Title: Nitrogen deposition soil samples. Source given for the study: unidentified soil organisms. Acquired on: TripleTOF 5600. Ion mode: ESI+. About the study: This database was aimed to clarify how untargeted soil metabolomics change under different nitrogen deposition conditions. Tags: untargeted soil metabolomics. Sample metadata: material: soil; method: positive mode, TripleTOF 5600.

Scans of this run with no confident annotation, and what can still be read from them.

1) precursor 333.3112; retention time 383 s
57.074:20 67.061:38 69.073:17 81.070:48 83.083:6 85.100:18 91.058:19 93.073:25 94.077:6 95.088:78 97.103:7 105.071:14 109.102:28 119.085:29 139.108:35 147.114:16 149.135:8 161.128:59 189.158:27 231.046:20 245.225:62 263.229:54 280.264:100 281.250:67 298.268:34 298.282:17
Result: Ion formula probably C18H41N2O3+. Another ion of the same compound would help confirm this.

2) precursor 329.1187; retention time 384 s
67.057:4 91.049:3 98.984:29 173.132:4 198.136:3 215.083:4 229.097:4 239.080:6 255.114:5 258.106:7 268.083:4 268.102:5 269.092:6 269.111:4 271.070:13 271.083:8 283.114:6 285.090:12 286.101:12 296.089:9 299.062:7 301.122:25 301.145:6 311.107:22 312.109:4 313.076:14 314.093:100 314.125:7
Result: Precursor loses H2O to 311.107. Tentative formulas, best first: C14H21N2O5S+, score 0.10. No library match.

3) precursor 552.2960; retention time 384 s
107.050:27[C7H7O+] 119.049:7[C8H7O+] 121.065:21[C8H9O+] 133.065:41[C9H9O+] 135.084:7 145.065:32[C10H9O+] 147.081:31[C10H11O+] 159.079:7 161.061:6[C10H9O2+] 163.075:100[C10H11O2+] 177.092:17[C11H13O2+] 181.088:16 189.088:8 193.086:10[C11H13O3+] 219.102:7[C13H15O3+] 251.103:10 265.122:10[C18H17O2+] 277.128:6[C12H21O7+] 289.119:7 295.124:6 307.138:15 325.145:29[C20H21O4+] 343.148:8 343.166:12 493.223:7[C29H33O7+ (C3H9N lost)] 511.321:6 535.268:6[C32H39O7+ (NH3 lost)] 552.297:43[C32H42NO7+ precursor]
Result: Ion formula probably C32H42NO7+. This scan alone may not settle the call.

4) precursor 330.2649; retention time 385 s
55.057:8 57.037:9 67.057:17 77.038:15[C6H5+] 79.053:8[C6H7+] 81.072:12 91.054:32[C7H7+] 93.071:28[C7H9+] 95.088:11 103.055:8[C8H7+] 105.070:100[C8H9+] 107.049:81[C7H7O+] 115.054:14[C9H7+] 117.071:10[C9H9+] 119.047:14 119.087:10[C9H11+] 121.065:60[C8H9O+] 131.086:13[C10H11+] 133.064:93[C9H9O+] 143.084:11 145.065:16[C10H9O+] 147.079:18 159.077:31 163.073:63 177.084:8 189.094:36 207.101:11 277.213:9
Result: Ion formula probably C18H36NO4+.

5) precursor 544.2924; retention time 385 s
249.075:5[C13H13O5+] 291.107:11[C12H19O8+] 308.107:3 323.129:100[C20H19O4+] 425.190:23 425.213:14[C29H29O3+]
Result: C30H42NO8+; most likely C30H38O8 as [M+NH4]+. No structure assigned. This scan alone may not settle the call.
Candidates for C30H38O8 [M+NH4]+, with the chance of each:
  COc1cc(C2Oc3c(OC)cc(C=CCOC(=O)CC(C)C)cc3C2COC(=O)CC(C)C)ccc1O: 0.39
  not listed: 0.61

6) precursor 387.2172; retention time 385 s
73.026:12 93.068:3 107.050:32[C7H7O+] 119.050:12[C8H7O+] 145.068:13 163.076:100[C10H11O2+] 177.163:5[C13H21+] 181.083:29 295.067:25
Result: Ion formula probably C23H31O5+. This scan alone may not settle the call.
Candidates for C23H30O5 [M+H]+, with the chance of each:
  CC=Cc1ccc(OC(C)C(OC(C)C)c2ccc(O)c(CO)c2)c(OC)c1: 0.10
  CC=Cc1ccc(OC(C)C(OCCC)c2ccc(O)c(CO)c2)c(OC)c1: 0.03
  not listed: 0.87

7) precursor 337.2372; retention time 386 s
43.055:4[C3H7+] 81.069:6[C6H9+] 83.085:6[C6H11+] 91.056:19[C7H7+] 157.092:9 266.061:11 337.236:100[C20H33O4+ precursor]
Result: Ion formula probably C20H33O4+.
Candidates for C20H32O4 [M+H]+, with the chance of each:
  COC(=O)CC(C)CC(C)C(OCOCc1ccccc1)C(C)C: 0.12
  CC(CC(O)C(C)C(=O)OCc1ccccc1)CC(O)C(C)(C)C: 0.03
  not listed: 0.85

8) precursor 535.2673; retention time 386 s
107.044:10 119.046:44 133.066:29[C9H9O+] 145.066:43[C10H9O+] 147.059:18 147.082:25[C10H11O+] 159.067:26 163.075:100[C10H11O2+] 181.092:14 210.141:15 253.125:24[C17H17O2+] 281.051:26 325.144:69[C20H21O4+] 326.960:37 343.149:47 475.239:22
Result: Ion formula probably C32H39O7+. Another ion of the same compound would help confirm this.

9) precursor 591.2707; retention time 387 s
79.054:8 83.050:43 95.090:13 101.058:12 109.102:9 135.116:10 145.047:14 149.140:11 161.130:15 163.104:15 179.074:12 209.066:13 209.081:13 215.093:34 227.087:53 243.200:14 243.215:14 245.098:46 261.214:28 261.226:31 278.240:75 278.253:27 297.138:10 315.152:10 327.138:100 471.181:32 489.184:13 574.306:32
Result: Low-mass fragments fit 149.140 C5H17N4O+, 109.102 C8H13+. No formula scored well. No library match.

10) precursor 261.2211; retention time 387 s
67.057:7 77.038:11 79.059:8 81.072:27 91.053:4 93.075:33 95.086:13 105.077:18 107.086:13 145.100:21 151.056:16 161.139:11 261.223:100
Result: Ion formula probably C18H29O+.

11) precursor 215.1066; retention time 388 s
63.026:4 75.024:4 77.039:8[C6H5+] 79.017:4 87.024:4 89.037:25[C7H5+] 91.057:12 101.039:5[C8H5+] 102.048:12 103.055:6[C8H7+] 107.048:5 109.101:3 115.053:100[C9H7+] 119.048:5 126.047:7 127.055:18[C10H7+ (C4H8O2 lost)] 128.062:40 129.064:5 131.054:5 139.051:18 141.070:13[C11H9+ (C3H6O2 lost)] 152.063:37 153.069:53[C12H9+ (C2H6O2 lost)] 154.068:8 156.057:21 169.064:63[C12H9O+ (C2H6O lost)] 181.066:8[C13H9O+ (CH6O lost)] 182.071:3
Result: C14H15O2+; most likely C14H14O2 as [M+H]+. No structure assigned.

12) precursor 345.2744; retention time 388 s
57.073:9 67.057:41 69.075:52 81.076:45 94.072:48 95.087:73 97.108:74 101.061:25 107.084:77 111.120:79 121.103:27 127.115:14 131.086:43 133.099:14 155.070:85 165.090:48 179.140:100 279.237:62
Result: Low-mass fragments fit 131.086 C10H11+, 101.061 C5H9O2+, 95.087 C7H11+. No formula scored well. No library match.

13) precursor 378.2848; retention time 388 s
57.071:6[C4H9+] 69.071:5[C5H9+] 81.072:13[C6H9+] 83.085:7[C6H11+] 93.068:8 95.087:16[C7H11+] 105.032:12 111.117:4[C8H15+] 121.101:11[C9H13+] 123.116:7[C9H15+] 135.117:10[C10H15+] 137.133:7[C10H17+] 149.060:17[C9H9O2+] 149.132:10[C11H17+] 151.109:2 167.141:5 205.200:3 256.256:10 269.211:33[C16H29O3+] 325.236:76[C19H33O4+ (2 H2O + NH3 lost)] 343.248:100[C19H35O5+ (H2O + NH3 lost)]
Result: Tentatively the lipid MG 16:1;O2 (C19H36O6, [M+NH4]+).

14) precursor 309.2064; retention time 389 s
57.071:11[C4H9+] 67.057:10 81.034:4[C5H5O+] 81.071:7[C6H9+] 85.028:58[C4H5O2+] 87.044:55[C4H7O2+] 91.052:2 93.073:19 95.084:19 105.067:7 107.053:11 115.038:100[C5H7O3+] 119.084:13 121.101:3 123.044:3 133.102:18[C10H13+] 137.060:17[C8H9O2+] 145.066:6[C10H9O+] 151.114:9 161.100:19 165.054:31[C9H9O3+] 175.112:56[C12H15O+] 193.123:47[C12H17O2+] 203.106:24 221.115:63 253.143:4 309.205:21[C18H29O4+ precursor]
Result: C18H29O4+; most likely C18H28O4 as [M+H]+. No structure assigned.

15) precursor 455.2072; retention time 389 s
105.071:4[C8H9+] 121.064:6[C8H9O+] 133.066:7[C9H9O+] 139.040:4[C7H7O3+] 149.060:9[C9H9O2+] 151.040:7[C8H7O3+] 151.076:6[C9H11O2+] 163.040:16[C9H7O3+] 163.073:6 175.038:6 177.054:11[C10H9O3+] 189.093:4[C12H13O2+] 203.105:12 205.085:19[C12H13O3+] 205.118:4 219.105:16 221.119:47[C13H17O3+] 223.098:17[C12H15O4+] 327.097:5 341.104:11[C19H17O6+] 351.111:5 369.138:4[C21H21O6+ (C5H10O lost)] 381.135:33[C22H21O6+ (C4H10O lost)] 387.148:8[C21H23O7+ (C5H8 lost)] 399.146:47[C22H23O7+ (C4H8 lost)] 437.224:5 437.413:9 455.209:100[C26H31O7+ precursor]
Result: C26H31O7+; most likely C26H30O7 as [M+H]+. No structure assigned. Likely class: Isoflavonoids.

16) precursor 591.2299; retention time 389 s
55.057:8 81.035:10[C5H5O+] 83.050:67[C5H7O+] 97.029:13[C5H5O2+] 101.061:11[C5H9O2+] 219.050:15[C8H11O7+] 227.091:44[C11H15O5+] 237.059:14[C8H13O8+] 237.094:16 245.106:11 265.095:14[C10H17O8+] 267.072:14[C9H15O9+] 278.244:10 291.107:19[C12H19O8+] 309.076:9[C18H13O5+] 309.138:8 313.086:13[C21H13O3+] 327.146:14[C16H23O7+] 371.128:7 381.146:17 409.132:100[C16H25O12+] 410.148:17 428.163:17 469.156:7[C18H29O14+] 471.198:7 491.171:21 509.201:22[C25H33O11+ (CH6O4 lost)] 591.224:25[C26H39O15+ precursor]
Result: Ion formula probably C26H39O15+.

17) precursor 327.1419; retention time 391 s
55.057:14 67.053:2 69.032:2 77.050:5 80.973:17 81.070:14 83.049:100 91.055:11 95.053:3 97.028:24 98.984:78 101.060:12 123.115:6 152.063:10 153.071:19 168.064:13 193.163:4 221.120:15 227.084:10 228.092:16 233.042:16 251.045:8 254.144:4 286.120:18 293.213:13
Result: Low-mass fragments fit 91.055 C7H7+, 81.070 C6H9+. No formula scored well. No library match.

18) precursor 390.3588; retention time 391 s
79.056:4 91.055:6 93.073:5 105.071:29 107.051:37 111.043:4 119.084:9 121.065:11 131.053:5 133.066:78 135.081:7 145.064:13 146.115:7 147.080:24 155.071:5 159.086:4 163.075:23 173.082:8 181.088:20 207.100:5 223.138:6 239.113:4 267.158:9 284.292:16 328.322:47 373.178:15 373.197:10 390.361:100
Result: Ion formula probably C22H48NO4+.

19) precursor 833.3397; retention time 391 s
83.050:31[C5H7O+] 101.062:13 109.030:5[C6H5O2+] 127.038:7[C6H7O3+] 145.051:2 193.047:3 209.082:22[C11H13O4+] 227.090:41[C11H15O5+] 245.102:100[C11H17O6+] 287.119:6 309.132:12[C16H21O6+] 327.141:43[C23H19O2+] 329.110:3 353.128:5[C17H21O8+] 389.140:6[C24H21O5+] 435.172:10 453.164:18 455.306:2 471.184:18[C22H31O11+] 471.198:12 489.196:63[C22H33O12+] 507.202:3 553.231:3 571.235:15[C27H39O13+] 833.345:22[C38H57O20+ precursor]
Result: Ion formula probably C38H57O20+.
